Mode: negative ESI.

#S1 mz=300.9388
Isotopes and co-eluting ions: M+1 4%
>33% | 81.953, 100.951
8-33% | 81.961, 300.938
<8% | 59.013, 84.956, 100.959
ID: Reads as inorganic or metal-containing ion. Confidence 0.80. It comes off at 0.7 min. CE 35.

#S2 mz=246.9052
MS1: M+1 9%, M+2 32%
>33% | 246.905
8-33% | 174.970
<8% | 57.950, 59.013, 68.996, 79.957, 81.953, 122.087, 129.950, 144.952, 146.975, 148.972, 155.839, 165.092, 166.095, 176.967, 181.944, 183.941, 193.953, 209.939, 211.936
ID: Reads as inorganic or metal-containing ion. Confidence 0.65. It comes off at 0.7 min. CE 35.

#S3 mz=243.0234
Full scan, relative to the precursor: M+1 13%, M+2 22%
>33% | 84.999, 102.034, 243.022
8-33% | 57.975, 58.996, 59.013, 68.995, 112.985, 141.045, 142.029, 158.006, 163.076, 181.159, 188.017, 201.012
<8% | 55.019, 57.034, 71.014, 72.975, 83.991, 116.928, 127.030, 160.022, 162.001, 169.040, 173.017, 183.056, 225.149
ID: Ion C12H7N2O2S-, likely [M-H]- of C12H8N2O2S; structure open. It comes off at 0.8 min. CE 35.

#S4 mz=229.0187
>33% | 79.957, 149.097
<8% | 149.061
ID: Ion C9H9O5S-, likely [M-H]- of C9H10O5S; structure open. Some main peaks are unassigned, so the spectrum may be mixed. The spectrum may be mixed. It comes off at 0.8 min. CE 35.

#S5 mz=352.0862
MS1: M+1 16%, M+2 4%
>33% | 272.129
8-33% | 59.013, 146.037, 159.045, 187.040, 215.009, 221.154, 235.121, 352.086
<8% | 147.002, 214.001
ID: Mass differences fit SO3 to 272.129. Small ions: 59.013 C2H3O2-. It comes off at 0.9 min. CE 35.

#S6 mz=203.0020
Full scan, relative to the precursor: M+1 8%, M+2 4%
>33% | 79.957, 108.021 [C6H4O2-•], 123.045 [C7H7O2- (SO3 lost)]
<8% | 203.001 [C7H7O5S- precursor]
ID: Ion C7H7O5S-, likely [M-H]- of C7H8O5S; structure open. Likely class: Organic sulfuric acids and derivatives. This scan alone may not settle the call. Confidence 0.93. It comes off at 0.9 min. CE 35.
Possible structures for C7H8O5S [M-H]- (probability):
- 2-Methoxyphenol sulfate, COc1ccccc1OS(=O)(=O)O 11%
- 3-Methoxyphenol sulfate, COc1cccc(OS(=O)(=O)O)c1 3%
- other 86%

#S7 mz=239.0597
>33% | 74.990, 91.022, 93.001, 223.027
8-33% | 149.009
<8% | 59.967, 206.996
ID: Formula candidates: C8H15O6S- (93% of fragment height). Top candidate: [M-H]- of C8H16O6S. Assuming C8H15O6S-: fragment formulas: 223.027 C7H11O6S-, 149.009 C4H5O6-, 93.001 C2H5O2S-, 91.022 C3H7OS-, 74.990 C2H3OS-. Mass differences fit C6H10O4 to 93.001. It comes off at 1.0 min. CE 35.

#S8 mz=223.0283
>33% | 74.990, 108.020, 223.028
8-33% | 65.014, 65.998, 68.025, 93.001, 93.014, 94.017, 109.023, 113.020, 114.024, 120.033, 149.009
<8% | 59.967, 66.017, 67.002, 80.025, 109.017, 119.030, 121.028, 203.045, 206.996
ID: Small ions: 108.020 C4H2N3O-, 68.025 C2H2N3-. It comes off at 1.0 min. CE 35.

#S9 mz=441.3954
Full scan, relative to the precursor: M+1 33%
>33% | 141.128 [C9H17O-], 243.196 [C14H27O3-], 281.248 [C18H33O2-], 441.395 [C27H53O4- precursor]
8-33% | 113.097 [C7H13O-], 141.092 [C8H13O2-], 159.102 [C8H15O3-], 169.123 [C10H17O2-], 169.159 [C11H21O-], 171.102 [C9H15O3-], 185.118 [C10H17O3-], 187.134 [C10H19O3-], 197.154 [C12H21O2-], 215.165 [C12H23O3-], 271.227 [C16H31O3-], 297.243, 299.259
<8% | 59.013 [C2H3O2-], 96.960, 99.081 [C6H11O-], 127.112 [C8H15O-], 139.112 [C9H15O-], 155.144 [C10H19O-], 197.191 [C13H25O-], 225.186, 282.251, 298.247, 423.347
ID: Ion C27H53O4-, likely [M-H]- of C27H54O4; structure open. Likely class: Fatty Acyls. Confidence 0.86. It comes off at 1.0 min. CE 35.

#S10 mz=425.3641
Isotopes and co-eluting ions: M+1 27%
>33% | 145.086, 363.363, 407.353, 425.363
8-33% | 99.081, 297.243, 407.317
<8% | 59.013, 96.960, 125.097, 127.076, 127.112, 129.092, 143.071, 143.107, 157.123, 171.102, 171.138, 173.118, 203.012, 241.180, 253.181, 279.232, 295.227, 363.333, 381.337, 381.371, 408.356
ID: Ion C26H49O4-, likely [M-H]- of C26H50O4; structure open. It comes off at 1.0 min. CE 35.

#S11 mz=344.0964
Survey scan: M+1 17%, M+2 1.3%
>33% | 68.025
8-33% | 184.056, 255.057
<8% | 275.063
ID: Formula candidates: C17H16FN3O2P- (100% of fragment height); C18H16ClFN3O- (100% of fragment height). Top candidate: [M-H]- of C17H17FN3O2P. Small ions: 68.025 C2H2N3-. It comes off at 1.1 min. CE 35.

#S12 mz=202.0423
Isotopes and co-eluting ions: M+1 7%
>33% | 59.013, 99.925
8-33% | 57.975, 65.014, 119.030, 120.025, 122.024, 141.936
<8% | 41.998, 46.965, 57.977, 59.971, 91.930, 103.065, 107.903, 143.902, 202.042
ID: Ion formula probably C10H5FN3O-. This scan alone may not settle the call. It comes off at 1.1 min. CE 35.

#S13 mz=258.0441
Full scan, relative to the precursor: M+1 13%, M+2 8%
>33% | 58.029 [C2H4NO-], 79.957, 178.087 [C10H12NO2- (SO3 lost)]
8-33% | 80.965 [HO3S-], 258.043 [C10H12NO5S- precursor]
<8% | 59.013, 68.995, 106.042
ID: [M-H]- of C10H13NO5S; a weak lead is [4-(2-acetamidoethyl)phenyl] hydrogen sulfate, CC(=O)NCCc1ccc(OS(=O)(=O)O)cc1 or something close to it. Confidence 0.53. It comes off at 1.2 min. CE 35.
Possible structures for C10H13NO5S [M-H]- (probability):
- [4-(2-acetamidoethyl)phenyl] hydrogen sulfate, CC(=O)NCCc1ccc(OS(=O)(=O)O)cc1 44%
- other 56%

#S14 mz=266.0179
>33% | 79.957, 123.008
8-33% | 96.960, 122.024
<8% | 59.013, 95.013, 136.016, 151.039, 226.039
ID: Reads as multiply charged ion. This ion alone may not settle the call. Confidence 0.90. It comes off at 1.2 min. CE 35.

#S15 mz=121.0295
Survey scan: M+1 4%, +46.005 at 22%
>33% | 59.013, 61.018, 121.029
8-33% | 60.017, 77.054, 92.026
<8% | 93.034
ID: Ion C7H5O2-, likely [M-H]- of C7H6O2; structure open. It comes off at 1.3 min. CE 35.

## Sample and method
Source: Homo sapiens
Acquired on: Thermo Orbitrap Fusion Lumos Tribrid
Preparation in this study: Bone marrow serum, untargeted LC-MS on Orbitrap Fusion Lumos, HILIC and reversed-phase columns, positive and negative ionisation.
Clinical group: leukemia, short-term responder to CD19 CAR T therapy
Time: day 28 after CAR T infusion
Treatment: CD19 CAR T cell therapy
Material: bone marrow serum
Method: HILIC negative
Study: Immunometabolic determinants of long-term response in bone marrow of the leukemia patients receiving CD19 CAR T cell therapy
